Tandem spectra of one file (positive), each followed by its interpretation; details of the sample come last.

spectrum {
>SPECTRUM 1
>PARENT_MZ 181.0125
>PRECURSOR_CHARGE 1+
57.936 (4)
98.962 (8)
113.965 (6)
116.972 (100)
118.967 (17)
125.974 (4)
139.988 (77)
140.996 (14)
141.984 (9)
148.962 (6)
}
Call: Likely inorganic or metal-containing ion. Confidence 0.80. Retention time: 402 s.

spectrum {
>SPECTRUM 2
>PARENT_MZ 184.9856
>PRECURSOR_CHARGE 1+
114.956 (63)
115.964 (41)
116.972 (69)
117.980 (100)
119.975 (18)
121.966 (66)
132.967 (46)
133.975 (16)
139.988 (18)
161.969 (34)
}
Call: Likely inorganic or metal-containing ion. Confidence 0.80. Retention time: 404 s.

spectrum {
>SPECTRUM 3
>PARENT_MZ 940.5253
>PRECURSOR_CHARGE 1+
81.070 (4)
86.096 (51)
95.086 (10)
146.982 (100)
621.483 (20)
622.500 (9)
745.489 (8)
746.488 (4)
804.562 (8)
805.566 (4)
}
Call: By mass alone: 95.086 C7H11+, 86.096 C5H12N+. No confident formula. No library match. Retention time: 407 s.

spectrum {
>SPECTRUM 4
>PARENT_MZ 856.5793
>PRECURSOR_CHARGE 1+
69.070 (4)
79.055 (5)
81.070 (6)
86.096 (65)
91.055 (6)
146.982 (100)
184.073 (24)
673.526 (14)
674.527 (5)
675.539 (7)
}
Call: Probably PC 40:6, C48H84NO8P, as [M+Na]+. Confidence 0.88. Retention time: 410 s.
Annotated peaks: 673.526 C40H75NaO4P+; 146.982 C2H5NaO4P+; 91.055 C7H7+; 86.096 C5H12N+; 81.070 C6H9+; 79.055 C6H7+; 69.070 C5H9+

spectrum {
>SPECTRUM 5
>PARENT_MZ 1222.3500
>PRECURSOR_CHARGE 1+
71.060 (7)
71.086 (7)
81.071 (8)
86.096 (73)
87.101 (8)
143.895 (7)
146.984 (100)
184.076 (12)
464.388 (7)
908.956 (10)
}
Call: Likely siloxane background ion. A better scan would help confirm this. Confidence 0.93. Retention time: 410 s.

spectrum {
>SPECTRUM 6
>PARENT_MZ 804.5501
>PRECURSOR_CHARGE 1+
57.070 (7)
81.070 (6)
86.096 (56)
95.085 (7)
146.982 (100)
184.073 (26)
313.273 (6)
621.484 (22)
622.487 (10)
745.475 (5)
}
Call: C44H80NNaO8P+; most likely C44H80NO8P as [M+Na]+. No structure assigned. Likely class: Glycerophospholipids. Confidence 0.75. Retention time: 412 s.
Annotated peaks: 745.475 C41H71NaO8P+ loss of C3H9N; 313.273 C19H37O3+; 146.982 C2H5NaO4P+; 95.085 C7H11+; 86.096 C5H12N+; 81.070 C6H9+; 57.070 C4H9+

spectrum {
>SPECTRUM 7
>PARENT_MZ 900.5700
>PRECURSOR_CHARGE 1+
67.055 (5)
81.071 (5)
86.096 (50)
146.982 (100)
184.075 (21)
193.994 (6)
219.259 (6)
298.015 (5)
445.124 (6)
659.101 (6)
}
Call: Ion formula probably C49H84NNaO10P+. This ion alone may not settle the call. Confidence 0.84. Retention time: 415 s.
Annotated peaks: 184.075 C12H10NO+; 146.982 C2H5NaO4P+; 86.096 C5H12N+; 81.071 C6H9+; 67.055 C5H7+

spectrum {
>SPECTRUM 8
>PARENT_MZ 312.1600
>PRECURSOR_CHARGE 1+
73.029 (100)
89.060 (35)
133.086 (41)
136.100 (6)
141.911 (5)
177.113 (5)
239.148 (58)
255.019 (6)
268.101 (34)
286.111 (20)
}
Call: By mass alone: 89.060 C4H9O2+, 73.029 C3H5O2+. Commonly read as 89.060 (polyethylene glycol unit), though other structures fit. No confident formula. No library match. Retention time: 416 s.

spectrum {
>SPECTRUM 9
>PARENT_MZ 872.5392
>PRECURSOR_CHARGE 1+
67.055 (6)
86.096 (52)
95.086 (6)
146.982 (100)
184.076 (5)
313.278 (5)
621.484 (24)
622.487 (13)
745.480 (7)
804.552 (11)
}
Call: By mass alone: 95.086 C7H11+, 86.096 C5H12N+, 67.055 C5H7+. No confident formula. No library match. Retention time: 417 s.

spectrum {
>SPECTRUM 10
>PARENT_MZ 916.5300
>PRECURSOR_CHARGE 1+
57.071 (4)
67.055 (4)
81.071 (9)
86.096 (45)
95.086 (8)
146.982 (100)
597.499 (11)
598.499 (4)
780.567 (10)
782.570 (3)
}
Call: By mass alone: 95.086 C7H11+, 86.096 C5H12N+, 81.071 C6H9+. Commonly read as 86.096 (leucine or isoleucine immonium), though other structures fit. No confident formula. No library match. Retention time: 421 s.

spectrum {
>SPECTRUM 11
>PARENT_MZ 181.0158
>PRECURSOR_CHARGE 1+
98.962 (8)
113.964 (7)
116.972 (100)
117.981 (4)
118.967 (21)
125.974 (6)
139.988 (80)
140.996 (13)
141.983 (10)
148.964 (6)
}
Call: Likely inorganic or metal-containing ion. Confidence 0.80. Retention time: 423 s.

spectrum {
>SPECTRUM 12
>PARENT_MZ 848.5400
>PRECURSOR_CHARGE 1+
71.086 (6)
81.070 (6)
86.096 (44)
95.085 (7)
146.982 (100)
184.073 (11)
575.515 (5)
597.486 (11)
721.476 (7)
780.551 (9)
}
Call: Ion formula probably C45H80NNaO10P+. This ion alone may not settle the call. Confidence 0.82. Retention time: 426 s.
Annotated peaks: 146.982 C2H5NaO4P+; 95.085 C7H11+; 86.096 C5H12N+; 81.070 C6H9+; 71.086 C5H11+

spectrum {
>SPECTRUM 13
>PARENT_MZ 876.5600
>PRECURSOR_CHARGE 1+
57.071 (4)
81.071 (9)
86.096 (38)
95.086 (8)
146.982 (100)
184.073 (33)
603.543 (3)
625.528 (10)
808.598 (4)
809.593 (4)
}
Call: By mass alone: 95.086 C7H11+, 86.096 C5H12N+, 81.071 C6H9+. No confident formula. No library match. Retention time: 427 s.

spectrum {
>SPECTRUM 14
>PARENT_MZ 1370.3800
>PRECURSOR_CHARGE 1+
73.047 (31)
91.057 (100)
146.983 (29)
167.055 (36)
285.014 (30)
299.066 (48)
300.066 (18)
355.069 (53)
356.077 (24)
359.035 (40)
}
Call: Likely siloxane background ion. Confidence 0.95. Retention time: 427 s.

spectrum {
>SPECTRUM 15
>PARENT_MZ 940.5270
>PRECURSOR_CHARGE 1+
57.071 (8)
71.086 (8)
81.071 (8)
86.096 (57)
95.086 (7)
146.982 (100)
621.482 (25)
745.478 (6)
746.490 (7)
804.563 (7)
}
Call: By mass alone: 95.086 C7H11+, 86.096 C5H12N+, 81.071 C6H9+, 71.086 C5H11+, 57.071 C4H9+. Commonly read as 86.096 (leucine or isoleucine immonium), though other structures fit. No confident formula. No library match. Retention time: 428 s.

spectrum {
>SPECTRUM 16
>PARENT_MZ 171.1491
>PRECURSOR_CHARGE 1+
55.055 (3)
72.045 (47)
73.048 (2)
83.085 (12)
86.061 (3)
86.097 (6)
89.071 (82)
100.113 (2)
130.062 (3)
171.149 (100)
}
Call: C9H19N2O+; most likely C9H18N2O as [M+H]+. No structure assigned. Confidence 0.89. Retention time: 429 s.
Annotated peaks: 171.149 precursor; 89.071 C3H9N2O+ loss of C6H10; 86.097 C5H12N+ loss of C4H7NO; 83.085 C6H11+ loss of C3H8N2O; 72.045 C3H6NO+ loss of C6H13N; 55.055 C4H7+
Possible structures for C9H18N2O [M+H]+ (probability): 3-Cyclohexyl-1,1-dimethylurea, CN(C)C(=O)NC1CCCCC1 0.28; something else 0.72

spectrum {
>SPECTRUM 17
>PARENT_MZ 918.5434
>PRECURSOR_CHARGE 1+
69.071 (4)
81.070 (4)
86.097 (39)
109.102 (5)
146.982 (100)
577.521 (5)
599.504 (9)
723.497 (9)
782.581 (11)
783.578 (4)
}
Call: By mass alone: 109.102 C8H13+, 86.097 C5H12N+. Commonly read as 86.097 (leucine or isoleucine immonium), though other structures fit. No confident formula. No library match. Retention time: 432 s.

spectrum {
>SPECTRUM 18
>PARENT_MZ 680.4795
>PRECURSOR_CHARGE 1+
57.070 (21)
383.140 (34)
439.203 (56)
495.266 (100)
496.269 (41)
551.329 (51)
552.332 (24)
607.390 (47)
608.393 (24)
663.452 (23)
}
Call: Likely Tris(2,4-di-tert-butylphenyl)phosphate, CC(C)(C)c1ccc(OP(=O)(Oc2ccc(C(C)(C)C)cc2C(C)(C)C)Oc2ccc(C(C)(C)C)cc2C(C)(C)C)c(C(C)(C)C)c1 (C42H63O4P, [M+NH4]+). Likely class: Organic phosphoric acids and derivatives. Confidence 0.86. Retention time: 436 s.
Annotated peaks: 663.452 C42H64O4P+ loss of NH3; 607.390 C38H56O4P+ loss of C4H11N; 551.329 C34H48O4P+; 495.266 C30H40O4P+; 439.203 C26H32O4P+; 383.140 C22H24O4P+; 57.070 C4H9+ (*C(C)(C)C)
Possible structures for C42H63O4P [M+NH4]+ (probability): Tris(2,4-di-tert-butylphenyl)phosphate, CC(C)(C)c1ccc(OP(=O)(Oc2ccc(C(C)(C)C)cc2C(C)(C)C)Oc2ccc(C(C)(C)C)cc2C(C)(C)C)c(C(C)(C)C)c1 0.86; something else 0.14

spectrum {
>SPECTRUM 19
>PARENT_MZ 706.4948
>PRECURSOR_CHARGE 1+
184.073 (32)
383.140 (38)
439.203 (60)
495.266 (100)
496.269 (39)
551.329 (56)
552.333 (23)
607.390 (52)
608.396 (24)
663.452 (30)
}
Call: No confident formula. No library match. Retention time: 436 s.

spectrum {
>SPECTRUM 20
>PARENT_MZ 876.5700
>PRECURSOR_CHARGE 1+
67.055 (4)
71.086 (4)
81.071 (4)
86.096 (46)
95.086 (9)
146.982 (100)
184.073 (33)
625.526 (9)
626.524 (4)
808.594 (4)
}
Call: By mass alone: 95.086 C7H11+, 86.096 C5H12N+. No confident formula. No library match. Retention time: 437 s.

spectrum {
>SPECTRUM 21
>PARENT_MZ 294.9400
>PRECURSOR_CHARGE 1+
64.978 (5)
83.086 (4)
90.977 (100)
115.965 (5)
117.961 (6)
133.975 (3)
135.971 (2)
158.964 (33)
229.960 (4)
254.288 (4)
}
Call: Likely inorganic or metal-containing ion. Confidence 0.80. Retention time: 439 s.

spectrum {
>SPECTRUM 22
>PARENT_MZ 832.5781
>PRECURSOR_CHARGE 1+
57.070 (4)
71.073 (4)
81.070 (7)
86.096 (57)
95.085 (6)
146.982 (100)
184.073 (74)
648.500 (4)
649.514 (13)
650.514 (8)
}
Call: C46H84NNaO8P+; most likely C46H84NO8P as [M+Na]+. No structure assigned. Likely class: Glycerophospholipids. Confidence 0.84. Retention time: 442 s.
Annotated peaks: 146.982 C2H5NaO4P+; 95.085 C7H11+; 86.096 C5H12N+; 81.070 C6H9+; 57.070 C4H9+

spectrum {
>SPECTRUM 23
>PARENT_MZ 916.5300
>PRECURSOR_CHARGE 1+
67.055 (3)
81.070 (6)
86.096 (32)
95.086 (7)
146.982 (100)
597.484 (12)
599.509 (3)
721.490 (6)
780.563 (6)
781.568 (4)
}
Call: By mass alone: 95.086 C7H11+, 86.096 C5H12N+, 81.070 C6H9+. No confident formula. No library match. Retention time: 442 s.

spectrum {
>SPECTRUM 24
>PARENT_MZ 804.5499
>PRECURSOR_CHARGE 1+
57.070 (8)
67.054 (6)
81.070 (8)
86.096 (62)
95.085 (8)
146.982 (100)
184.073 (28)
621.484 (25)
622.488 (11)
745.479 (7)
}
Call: C44H80NNaO8P+; most likely C44H80NO8P as [M+Na]+. No structure assigned. Likely class: Glycerophospholipids. Confidence 0.75. Retention time: 443 s.
Annotated peaks: 745.479 C41H71NaO8P+ loss of C3H9N; 146.982 C2H5NaO4P+; 95.085 C7H11+; 86.096 C5H12N+; 81.070 C6H9+; 67.054 C5H7+; 57.070 C4H9+

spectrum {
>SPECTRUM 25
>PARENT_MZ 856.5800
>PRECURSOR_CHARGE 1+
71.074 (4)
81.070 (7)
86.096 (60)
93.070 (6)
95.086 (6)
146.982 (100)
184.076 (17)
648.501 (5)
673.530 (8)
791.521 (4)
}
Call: C48H84NNaO8P+; most likely C48H84NO8P as [M+Na]+. No structure assigned. Likely class: Glycerophospholipids. Confidence 0.84. Retention time: 443 s.
Annotated peaks: 648.501 C42H66NO4+; 184.076 C12H10NO+; 146.982 C2H5NaO4P+; 95.086 C7H11+; 93.070 C7H9+; 86.096 C5H12N+; 81.070 C6H9+

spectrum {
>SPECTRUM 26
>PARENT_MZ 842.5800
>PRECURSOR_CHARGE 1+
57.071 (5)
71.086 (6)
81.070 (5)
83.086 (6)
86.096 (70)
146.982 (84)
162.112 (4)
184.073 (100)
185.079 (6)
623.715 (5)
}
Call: By mass alone: 86.096 C5H12N+, 83.086 C6H11+, 71.086 C5H11+, 57.071 C4H9+. No confident formula. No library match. Retention time: 448 s.

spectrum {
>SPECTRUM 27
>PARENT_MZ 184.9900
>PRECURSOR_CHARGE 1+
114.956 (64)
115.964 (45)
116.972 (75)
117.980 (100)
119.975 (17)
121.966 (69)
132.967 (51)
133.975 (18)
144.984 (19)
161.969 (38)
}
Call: Likely inorganic or metal-containing ion. Confidence 0.80. Retention time: 448 s.

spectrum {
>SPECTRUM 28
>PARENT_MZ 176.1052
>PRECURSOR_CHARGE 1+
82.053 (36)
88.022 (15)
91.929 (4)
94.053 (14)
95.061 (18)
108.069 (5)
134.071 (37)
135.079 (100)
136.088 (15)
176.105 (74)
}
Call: Ion formula probably C9H15NNaO+. This ion alone may not settle the call. Retention time: 450 s.

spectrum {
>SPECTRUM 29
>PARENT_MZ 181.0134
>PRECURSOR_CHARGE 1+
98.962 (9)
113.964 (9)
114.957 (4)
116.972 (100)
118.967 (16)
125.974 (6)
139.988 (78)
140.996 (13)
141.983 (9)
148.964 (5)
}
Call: Likely inorganic or metal-containing ion. Confidence 0.80. Retention time: 452 s.

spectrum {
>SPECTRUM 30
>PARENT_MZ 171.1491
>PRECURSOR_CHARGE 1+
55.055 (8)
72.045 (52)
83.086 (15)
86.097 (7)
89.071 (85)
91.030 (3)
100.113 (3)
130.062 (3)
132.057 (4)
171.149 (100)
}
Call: C9H19N2O+; most likely C9H18N2O as [M+H]+. No structure assigned. Confidence 0.89. Retention time: 455 s.
Annotated peaks: 171.149 precursor; 89.071 C3H9N2O+ loss of C6H10; 86.097 C5H12N+ loss of C4H7NO; 83.086 C6H11+ loss of C3H8N2O; 72.045 C3H6NO+ loss of C6H13N; 55.055 C4H7+
Possible structures for C9H18N2O [M+H]+ (probability): 3-Cyclohexyl-1,1-dimethylurea, CN(C)C(=O)NC1CCCCC1 0.28; something else 0.72

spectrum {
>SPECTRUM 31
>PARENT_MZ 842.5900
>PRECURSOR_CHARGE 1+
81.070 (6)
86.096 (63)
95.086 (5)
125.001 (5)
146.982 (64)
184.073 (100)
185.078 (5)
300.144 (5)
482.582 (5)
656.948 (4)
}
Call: Tentatively the lipid PC 38:4;O2 (C46H84NO10P, [M+H]+). Confidence 0.56. Retention time: 456 s.
Annotated peaks: 300.144 C14H22NO6+; 184.073 C5H15NO4P+; 125.001 C2H6O4P+; 95.086 C7H11+; 86.096 C5H12N+; 81.070 C6H9+

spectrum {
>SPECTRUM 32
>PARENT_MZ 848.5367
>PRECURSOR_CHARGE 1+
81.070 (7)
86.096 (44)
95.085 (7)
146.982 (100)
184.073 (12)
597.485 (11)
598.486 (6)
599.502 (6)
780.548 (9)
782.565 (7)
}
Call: Ion formula probably C45H80NNaO10P+. This ion alone may not settle the call. Confidence 0.51. Retention time: 457 s.
Annotated peaks: 598.486 C38H64NO4+; 146.982 C2H5NaO4P+; 95.085 C7H11+; 86.096 C5H12N+; 81.070 C6H9+

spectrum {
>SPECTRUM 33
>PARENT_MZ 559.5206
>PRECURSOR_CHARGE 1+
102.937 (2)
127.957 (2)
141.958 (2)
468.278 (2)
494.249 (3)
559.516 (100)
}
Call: Ion formula probably C34H68N2NaO2+. This ion alone may not settle the call. Retention time: 458 s.

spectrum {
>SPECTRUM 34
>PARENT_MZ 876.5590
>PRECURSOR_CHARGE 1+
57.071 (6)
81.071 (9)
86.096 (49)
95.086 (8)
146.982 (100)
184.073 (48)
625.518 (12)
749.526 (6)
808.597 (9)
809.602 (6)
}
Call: By mass alone: 95.086 C7H11+, 86.096 C5H12N+, 81.071 C6H9+, 57.071 C4H9+. No confident formula. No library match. Retention time: 458 s.

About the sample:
Species: Homo sapiens
Acquired on: Q Exactive
Preparation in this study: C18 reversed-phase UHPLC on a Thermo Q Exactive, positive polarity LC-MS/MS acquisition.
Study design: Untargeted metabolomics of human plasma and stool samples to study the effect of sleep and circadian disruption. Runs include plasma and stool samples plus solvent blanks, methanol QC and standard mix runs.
Material: blood plasma
Method: C18 RP-UHPLC, positive mode, Q Exactive
Study: ONR HumanStudy
